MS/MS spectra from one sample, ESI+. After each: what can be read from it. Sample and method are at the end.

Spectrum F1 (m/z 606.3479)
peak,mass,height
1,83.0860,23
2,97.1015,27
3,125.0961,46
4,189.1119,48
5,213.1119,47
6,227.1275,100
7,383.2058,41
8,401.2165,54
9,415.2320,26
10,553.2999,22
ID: Ion formula probably C29H52NO12+. RT = 287 s.
Assigned peaks: 83.0860 C6H11+ | 97.1015 C7H13+ | 125.0961 C8H13O+ | 189.1119 C9H17O4+ | 213.1119 C11H17O4+ | 227.1275 C12H19O4+ | 383.2058 C20H31O7+ | 401.2165 C20H33O8+ | 415.2320 C21H35O8+ | 553.2999 C29H45O10+ (2 H2O + NH3 lost)

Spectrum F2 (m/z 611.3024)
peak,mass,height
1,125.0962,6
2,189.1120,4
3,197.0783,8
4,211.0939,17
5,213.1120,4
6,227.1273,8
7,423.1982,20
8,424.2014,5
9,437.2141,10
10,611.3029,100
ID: Ion formula probably C29H48NaO12+. RT = 287 s.
Assigned peaks: 125.0962 C8H13O+ | 189.1120 C9H17O4+ | 197.0783 C8H14NaO4+ | 211.0939 C9H16NaO4+ | 213.1120 C11H17O4+ | 227.1273 C12H19O4+ | 423.1982 C20H32NaO8+ | 437.2141 C21H34NaO8+ | 611.3029 C29H48NaO12+ (precursor)

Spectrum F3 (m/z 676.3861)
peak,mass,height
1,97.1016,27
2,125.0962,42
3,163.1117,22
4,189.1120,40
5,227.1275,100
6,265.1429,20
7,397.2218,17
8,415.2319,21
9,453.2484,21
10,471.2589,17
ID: Fragments with one fitting formula: 163.1117 C11H15O+, 125.0962 C8H13O+, 97.1016 C7H13+. RT = 287 s

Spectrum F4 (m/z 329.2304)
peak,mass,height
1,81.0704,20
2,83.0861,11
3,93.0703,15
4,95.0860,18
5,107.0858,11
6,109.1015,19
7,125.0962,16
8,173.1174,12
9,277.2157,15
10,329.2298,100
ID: Ion formula probably C16H34NaO5+. Another ion of the same compound would help confirm this. RT = 288 s.
Assigned peaks: 81.0704 C6H9+ | 83.0861 C6H11+ | 93.0703 C7H9+ | 95.0860 C7H11+ | 107.0858 C8H11+ | 109.1015 C8H13+ | 125.0962 C8H13O+ | 173.1174 C9H17O3+ | 329.2298 C16H34NaO5+ (precursor)

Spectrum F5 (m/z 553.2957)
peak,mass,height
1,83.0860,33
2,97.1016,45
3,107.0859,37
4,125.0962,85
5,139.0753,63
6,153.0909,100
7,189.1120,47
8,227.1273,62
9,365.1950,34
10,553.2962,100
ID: Fragments with one fitting formula: 125.0962 C8H13O+, 107.0859 C8H11+, 97.1016 C7H13+, 83.0860 C6H11+. RT = 287 s

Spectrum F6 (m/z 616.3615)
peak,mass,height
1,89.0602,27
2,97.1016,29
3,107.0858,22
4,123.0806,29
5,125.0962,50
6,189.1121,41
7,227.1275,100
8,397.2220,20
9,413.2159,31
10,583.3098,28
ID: Ranked ion formulas (unconfirmed): C31H55NO9P+ (score 0.52, explains 89%). If right, neutral C31H54NO9P, [M+H]+. If C31H55NO9P+: peaks explained: 227.1275 C12H19O4+, 189.1121 C9H17O4+, 125.0962 C8H13O+, 123.0806 C8H11O+, 107.0858 C8H11+, 97.1016 C7H13+. RT = 286 s

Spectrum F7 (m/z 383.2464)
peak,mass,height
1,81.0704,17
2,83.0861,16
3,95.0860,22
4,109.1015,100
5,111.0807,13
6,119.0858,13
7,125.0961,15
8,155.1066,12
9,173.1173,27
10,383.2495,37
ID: Fragments with one fitting formula: 173.1173 C9H17O3+, 155.1066 C9H15O2+, 125.0961 C8H13O+, 119.0858 C9H11+, 111.0807 C7H11O+, 109.1015 C8H13+, 95.0860 C7H11+, 83.0861 C6H11+, 81.0704 C6H9+. RT = 287 s

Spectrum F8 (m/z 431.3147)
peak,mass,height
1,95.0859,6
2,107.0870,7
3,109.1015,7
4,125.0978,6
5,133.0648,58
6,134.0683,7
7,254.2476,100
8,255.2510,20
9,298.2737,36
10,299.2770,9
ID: Fragments with one fitting formula: 109.1015 C8H13+, 95.0859 C7H11+. RT = 286 s

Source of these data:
Listed for the study as a whole: Homo sapiens, environmental samples
Mass spectrometer: Orbitrap (Q-Exactive)
Preparation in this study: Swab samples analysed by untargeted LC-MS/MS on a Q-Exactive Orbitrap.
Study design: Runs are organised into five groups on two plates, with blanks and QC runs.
Material: swab
